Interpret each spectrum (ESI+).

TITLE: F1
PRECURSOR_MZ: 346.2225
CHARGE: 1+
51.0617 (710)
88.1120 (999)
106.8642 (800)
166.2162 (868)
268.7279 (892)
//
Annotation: Tentative composition C17H32NO6+. A better scan would help confirm this. Much of the strong signal is not assigned to this ion. RT = 17.1 min Collision energy 30.

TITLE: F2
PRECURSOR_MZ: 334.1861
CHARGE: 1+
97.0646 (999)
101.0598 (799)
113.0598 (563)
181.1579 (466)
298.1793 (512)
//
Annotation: Tentative composition C15H28NO7+. A better scan would help confirm this. Confidence 0.83. RT = 17.1 min Collision energy 30.
Peak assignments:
- 181.1579: C12H21O+
- 113.0598: C6H9O2+
- 101.0598: C5H9O2+
- 97.0646: C6H9O+

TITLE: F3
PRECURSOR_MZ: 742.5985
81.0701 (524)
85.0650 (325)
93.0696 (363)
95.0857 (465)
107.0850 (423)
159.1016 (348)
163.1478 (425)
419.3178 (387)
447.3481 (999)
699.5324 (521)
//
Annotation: Tentative composition C46H80NO6+. Confidence 0.62. RT = 17.1 min Collision energy 30.
Peak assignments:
- 163.1478: C12H19+
- 159.1016: C8H15O3+
- 107.0850: C8H11+
- 95.0857: C7H11+
- 93.0696: C7H9+
- 85.0650: C5H9O+
- 81.0701: C6H9+

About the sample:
Source: Caenorhabditis elegans
Mass spectrometer: Thermo Orbitrap ID-X Tribrid
Material: whole worms (day 1 adults)
Method: positive mode lipidomics, C18
Time: day 1 adult
Genotype: wild type
Medium: NGM plates with OP50, 51 mM NaCl
Run details: sample source: C.Elegans tissue
Title: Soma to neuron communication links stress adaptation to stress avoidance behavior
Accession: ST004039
